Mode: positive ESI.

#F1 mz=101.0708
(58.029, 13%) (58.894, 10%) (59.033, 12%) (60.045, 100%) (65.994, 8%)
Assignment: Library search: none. Formula candidates: C4H9N2O+ 0.28. The spectrum may be mixed. It comes off at 18 s. CE 53.

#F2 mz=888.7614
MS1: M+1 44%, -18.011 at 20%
(65.039, 17%) [C5H5+] (67.055, 100%) [C5H7+] (69.070, 15%) [C5H9+] (79.054, 67%) [C6H7+] (81.070, 45%) [C6H9+] (91.054, 62%) [C7H7+] (93.070, 27%) [C7H9+] (95.049, 32%) [C6H7O+]
(95.086, 19%) [C7H11+] (105.045, 12%) (105.070, 20%) [C8H9+] (853.730, 59%) [C55H97O6+] (871.734, 9%) (888.756, 11%)
Assignment: Best ion formula, uncertain: C55H102NO7+. This spectrum alone may not be enough to confirm it. It comes off at 53 s. CE 53.

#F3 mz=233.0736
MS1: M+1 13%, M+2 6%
(55.018, 33%) [C3H3O+] (79.054, 24%) [C6H7+] (91.055, 76%) [C7H7+] (102.001, 73%) [C3H4NOS+] (118.065, 43%) [C8H8N+] (120.081, 34%) [C8H10N+] (132.069, 25%) [C8H8N2+•] (145.076, 70%) [C9H9N2+]
(161.071, 45%) [C9H9N2O+] (173.108, 50%) [C11H13N2+] (179.064, 40%) [C9H11N2S+] (191.118, 78%) (219.113, 100%) (233.074, 64%) [C12H13N2OS+ (precursor)]
Assignment: Best ion formula, uncertain: C12H13N2OS+. This ion alone may not settle the call. It comes off at 60 s. CE 53.

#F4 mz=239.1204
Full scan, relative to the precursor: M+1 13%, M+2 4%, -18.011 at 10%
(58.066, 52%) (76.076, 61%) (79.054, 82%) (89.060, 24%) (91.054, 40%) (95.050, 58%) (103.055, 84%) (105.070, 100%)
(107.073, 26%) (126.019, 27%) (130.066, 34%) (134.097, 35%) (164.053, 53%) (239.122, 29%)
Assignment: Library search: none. No formula scored well. It comes off at 60 s. CE 53.

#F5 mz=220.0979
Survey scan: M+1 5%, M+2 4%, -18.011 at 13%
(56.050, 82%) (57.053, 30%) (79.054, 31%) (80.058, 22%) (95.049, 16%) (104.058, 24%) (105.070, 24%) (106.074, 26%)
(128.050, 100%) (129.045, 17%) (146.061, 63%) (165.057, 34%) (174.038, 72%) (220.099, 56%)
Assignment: Ion C12H15N2S+, likely [M+H]+ of C12H14N2S; structure open. Class: Benzene and substituted derivatives. What was isolated is the M+1 isotope of that ion. It comes off at 74 s. CE 53.

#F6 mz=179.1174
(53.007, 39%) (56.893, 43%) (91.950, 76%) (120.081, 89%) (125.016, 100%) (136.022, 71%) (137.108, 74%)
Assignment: Composition C10H15N2O+; not identified further. A better scan would help confirm this. Some main peaks are unassigned, so the spectrum may be mixed. The spectrum may be mixed. It comes off at 77 s. CE 53.

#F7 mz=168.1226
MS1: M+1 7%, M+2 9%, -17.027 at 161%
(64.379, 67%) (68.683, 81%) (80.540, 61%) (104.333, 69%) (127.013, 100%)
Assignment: Composition C6H18NO4+; not identified further. This ion alone may not settle the call. Some main peaks are unassigned, so the spectrum may be mixed. It comes off at 88 s. CE 53.

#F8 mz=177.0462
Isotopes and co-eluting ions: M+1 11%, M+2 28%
(65.039, 6%) [C5H5+] (80.050, 31%) (92.050, 16%) (98.060, 5%) (115.055, 30%) [C9H7+] (125.016, 16%) [C7H6Cl+] (141.070, 100%) [C11H9+] (142.078, 72%) [C11H10+•]
(149.016, 8%) [C9H6Cl+] (154.050, 34%) (162.024, 13%) [C10H7Cl+•] (169.077, 5%) (177.047, 26%) [C11H10Cl+ (precursor)]
Assignment: Best ion formula, uncertain: C11H10Cl+. May be an in-source fragment. It comes off at 98 s. CE 53.

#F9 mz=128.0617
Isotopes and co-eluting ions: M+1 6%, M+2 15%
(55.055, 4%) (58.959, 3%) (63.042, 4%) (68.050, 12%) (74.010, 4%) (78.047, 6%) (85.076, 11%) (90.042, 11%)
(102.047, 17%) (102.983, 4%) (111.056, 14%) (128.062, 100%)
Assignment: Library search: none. No formula scored well. It comes off at 120 s. CE 53.

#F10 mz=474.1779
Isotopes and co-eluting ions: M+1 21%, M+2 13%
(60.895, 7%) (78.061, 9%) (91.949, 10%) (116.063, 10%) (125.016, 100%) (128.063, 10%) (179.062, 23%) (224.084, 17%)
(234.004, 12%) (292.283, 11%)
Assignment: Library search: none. Formula candidates: C24H29ClN3O5+ 0.12. It comes off at 130 s. CE 53.

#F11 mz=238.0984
(89.039, 10%) [C7H5+] (99.000, 4%) [C5H4Cl+] (115.055, 11%) [C9H7+] (116.062, 9%) (125.016, 100%) [C7H6Cl+ chlorobenzyl] (128.062, 12%) [C10H8+•] (129.070, 8%) [C10H9+] (150.030, 4%)
(153.070, 9%) (179.063, 9%) [C11H12Cl+] (220.089, 11%) [C13H15ClN+] (238.100, 29%) [C13H17ClNO+ (precursor)]
Assignment: [M+H]+ of C13H16ClNO, probably Ketamine, CNC1(c2ccccc2Cl)CCCCC1=O. Class: Benzene and substituted derivatives. It comes off at 130 s. CE 53.
Structure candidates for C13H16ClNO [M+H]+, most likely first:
- Ketamine, CNC1(c2ccccc2Cl)CCCCC1=O (83%)
- 1-(2-chlorophenyl)-2-methyliminocyclohexan-1-ol, CN=C1CCCCC1(O)c1ccccc1Cl (4%)
- other (13%)

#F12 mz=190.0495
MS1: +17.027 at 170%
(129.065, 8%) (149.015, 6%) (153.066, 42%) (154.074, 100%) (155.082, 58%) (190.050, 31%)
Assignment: Composition C12H10Cl+; not identified further. What was isolated is the M+1 isotope of that ion. It comes off at 133 s. CE 53.

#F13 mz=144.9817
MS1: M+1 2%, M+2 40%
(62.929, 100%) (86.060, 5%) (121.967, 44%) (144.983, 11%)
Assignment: Likely inorganic or metal-containing ion. It comes off at 142 s. CE 53.

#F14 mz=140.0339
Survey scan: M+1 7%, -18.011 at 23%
(56.050, 8%) [C3H6N+] (58.893, 7%) (66.034, 9%) [C4H4N+] (71.946, 7%) (72.985, 8%) (78.034, 27%) [C5H4N+] (80.049, 12%) (94.029, 8%) [C5H4NO+]
(99.000, 14%) (126.002, 8%) (140.035, 100%) [C6H6NO3+ (precursor)]
Assignment: Ion C6H6NO3+, likely [M+H]+ of C6H5NO3; structure open. It comes off at 170 s. CE 53.
Structure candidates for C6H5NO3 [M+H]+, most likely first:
- 3-hydroxypicolinic acid, O=C(O)c1ncccc1O (30%)
- 2-oxo-1H-pyridine-3-carboxylic acid, O=C(O)c1ccc[nH]c1=O (9%)
- other (61%)

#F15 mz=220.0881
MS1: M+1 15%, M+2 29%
(115.055, 27%) [C9H7+] (125.016, 60%) [C7H6Cl+ chlorobenzyl] (128.062, 64%) [C10H8+•] (141.070, 27%) [C11H9+] (145.065, 11%) (149.016, 36%) [C9H6Cl+] (152.027, 17%) [C8H7ClN+] (152.062, 24%)
(153.070, 26%) (155.061, 13%) (156.094, 11%) [C12H12+•] (157.089, 11%) [C11H11N+•] (163.031, 35%) [C10H8Cl+] (220.089, 100%) [C13H15ClN+ (precursor)]
Assignment: [M+H-H2O]+ of C13H16ClNO, probably Ketamine, CNC1(c2ccccc2Cl)CCCCC1=O. Class: Benzene and substituted derivatives. It comes off at 176 s. CE 53.
Structure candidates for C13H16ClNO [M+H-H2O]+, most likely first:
- Ketamine, CNC1(c2ccccc2Cl)CCCCC1=O (73%)
- 1-(2-chlorophenyl)-2-methyliminocyclohexan-1-ol, CN=C1CCCCC1(O)c1ccccc1Cl (4%)
- other (23%)

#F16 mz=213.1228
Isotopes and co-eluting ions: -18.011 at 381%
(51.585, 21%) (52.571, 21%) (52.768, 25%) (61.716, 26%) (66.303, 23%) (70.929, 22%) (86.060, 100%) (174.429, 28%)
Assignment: Best ion formula, uncertain: C10H17N2O3+. A better scan would help confirm this. Some main peaks are unassigned, so the spectrum may be mixed. It comes off at 179 s. CE 53.

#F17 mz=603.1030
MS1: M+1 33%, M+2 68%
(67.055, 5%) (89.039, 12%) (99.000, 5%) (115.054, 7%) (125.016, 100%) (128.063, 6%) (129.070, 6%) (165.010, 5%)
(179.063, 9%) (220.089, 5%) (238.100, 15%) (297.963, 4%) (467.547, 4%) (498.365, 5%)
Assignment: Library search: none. No formula scored well. It comes off at 199 s. CE 53.

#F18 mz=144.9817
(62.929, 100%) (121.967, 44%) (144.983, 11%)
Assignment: Likely inorganic or metal-containing ion. A better scan would help confirm this. It comes off at 211 s. CE 53.

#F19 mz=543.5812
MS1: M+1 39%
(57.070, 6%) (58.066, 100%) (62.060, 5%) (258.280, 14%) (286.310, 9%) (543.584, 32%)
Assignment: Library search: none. No formula scored well. It comes off at 225 s. CE 53.

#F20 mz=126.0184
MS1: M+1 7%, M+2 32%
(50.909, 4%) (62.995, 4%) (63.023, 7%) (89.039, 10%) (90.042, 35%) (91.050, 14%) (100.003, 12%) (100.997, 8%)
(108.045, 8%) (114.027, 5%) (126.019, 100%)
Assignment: Composition C7H6Cl+; not identified further. What was isolated is the M+1 isotope of that ion. It comes off at 247 s. CE 53.

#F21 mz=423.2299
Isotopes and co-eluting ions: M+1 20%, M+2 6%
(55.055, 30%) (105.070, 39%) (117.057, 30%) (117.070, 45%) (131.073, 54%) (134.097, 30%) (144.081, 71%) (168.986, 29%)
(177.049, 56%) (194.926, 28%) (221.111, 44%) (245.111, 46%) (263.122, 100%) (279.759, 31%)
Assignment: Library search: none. Formula candidates: C22H35N2O4S+ 0.69. If right, neutral C22H34N2O4S, [M+H]+. If C22H35N2O4S+: main product ions: 263.122 C14H19N2OS+, 245.111 C14H17N2S+, 221.111 C12H17N2S+, 177.049 C9H9N2S+, 144.081 C10H10N+, 134.097 C9H12N+, 117.070 C9H9+, 105.070 C8H9+, 55.055 C4H7+. It comes off at 270 s. CE 53.

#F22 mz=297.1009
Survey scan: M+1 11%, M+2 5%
(54.034, 29%) [C3H4N+] (75.939, 10%) (81.045, 71%) [C4H5N2+] (91.951, 17%) (122.072, 100%) [C6H8N3+] (213.089, 11%) [C12H11N3O+•] (237.953, 10%) (297.102, 41%) [C12H17N4O3S+ (precursor)]
Assignment: Ion C12H17N4O3S+, likely [M+H]+ of C12H16N4O3S; structure open. It comes off at 287 s. CE 53.
Structure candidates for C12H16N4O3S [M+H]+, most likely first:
- Cc1ncc(Cn2c(C)c(C(O)CO)sc2=O)c(N)n1 (in silico) (13%)
- other (87%)

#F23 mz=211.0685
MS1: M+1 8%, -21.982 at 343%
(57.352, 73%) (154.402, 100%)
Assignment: Composition C7H12N2NaO4+; not identified further. This ion alone may not settle the call. Some main peaks are unassigned, so the spectrum may be mixed. It comes off at 326 s. CE 53.

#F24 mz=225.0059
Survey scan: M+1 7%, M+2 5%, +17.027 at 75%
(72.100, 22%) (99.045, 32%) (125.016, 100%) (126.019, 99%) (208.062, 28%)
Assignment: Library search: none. No formula scored well. It comes off at 333 s. CE 53.

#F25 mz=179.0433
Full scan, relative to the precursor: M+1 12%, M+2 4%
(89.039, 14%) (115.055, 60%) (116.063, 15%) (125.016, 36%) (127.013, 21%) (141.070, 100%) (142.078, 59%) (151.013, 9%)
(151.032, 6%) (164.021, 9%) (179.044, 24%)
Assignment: Composition C11H10Cl+; not identified further. What was isolated is the M+2 isotope of that ion. It comes off at 408 s. CE 53.

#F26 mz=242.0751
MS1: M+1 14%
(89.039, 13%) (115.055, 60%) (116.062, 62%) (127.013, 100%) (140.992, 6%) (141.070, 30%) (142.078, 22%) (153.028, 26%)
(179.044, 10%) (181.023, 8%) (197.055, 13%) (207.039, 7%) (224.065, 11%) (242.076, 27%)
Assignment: Composition C12H15ClNO2+; not identified further. What was isolated is the M+2 isotope of that ion. It comes off at 412 s. CE 53.

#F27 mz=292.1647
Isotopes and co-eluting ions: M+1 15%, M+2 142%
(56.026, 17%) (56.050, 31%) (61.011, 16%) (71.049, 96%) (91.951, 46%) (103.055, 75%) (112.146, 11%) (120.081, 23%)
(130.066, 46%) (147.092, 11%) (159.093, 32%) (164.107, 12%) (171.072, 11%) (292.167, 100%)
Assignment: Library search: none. Formula candidates: C15H22N3O3+ 0.85. If C15H22N3O3+: assigned ions: 164.107 C10H14NO+, 159.093 C10H11N2+, 147.092 C9H11N2+, 130.066 C9H8N+, 120.081 C8H10N+, 103.055 C8H7+, 71.049 C4H7O+, 56.050 C3H6N+. It comes off at 426 s. CE 53.

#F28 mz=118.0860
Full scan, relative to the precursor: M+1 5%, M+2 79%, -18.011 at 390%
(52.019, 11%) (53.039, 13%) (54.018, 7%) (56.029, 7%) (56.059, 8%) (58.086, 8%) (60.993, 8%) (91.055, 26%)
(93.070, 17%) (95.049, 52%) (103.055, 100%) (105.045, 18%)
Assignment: Composition C5H12NO2+; not identified further. Some main peaks are unassigned, so the spectrum may be mixed. It comes off at 433 s. CE 53.

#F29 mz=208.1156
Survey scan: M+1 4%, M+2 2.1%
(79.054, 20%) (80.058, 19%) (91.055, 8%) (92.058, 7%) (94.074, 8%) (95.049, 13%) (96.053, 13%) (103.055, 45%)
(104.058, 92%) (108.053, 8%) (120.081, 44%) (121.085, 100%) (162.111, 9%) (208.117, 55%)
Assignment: Ion C11H15N2O2+, likely [M+H]+ of C11H14N2O2; structure open. Class: Carboxylic acids and derivatives. What was isolated is the M+1 isotope of that ion. It comes off at 483 s. CE 53.

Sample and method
Organism or sample type: Rattus norvegicus
Acquired on: Thermo Q Exactive Orbitrap
Preparation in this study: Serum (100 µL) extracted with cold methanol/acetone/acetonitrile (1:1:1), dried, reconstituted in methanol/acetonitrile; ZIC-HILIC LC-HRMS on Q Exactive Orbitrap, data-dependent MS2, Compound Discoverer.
Run details: health: control (group housed); material: serum; treatment: vehicle (saline); time: 3 weeks treatment; chromatography: HILIC; SeQuant ZIC-HILIC (150 x 2.1mm,5um)
Project: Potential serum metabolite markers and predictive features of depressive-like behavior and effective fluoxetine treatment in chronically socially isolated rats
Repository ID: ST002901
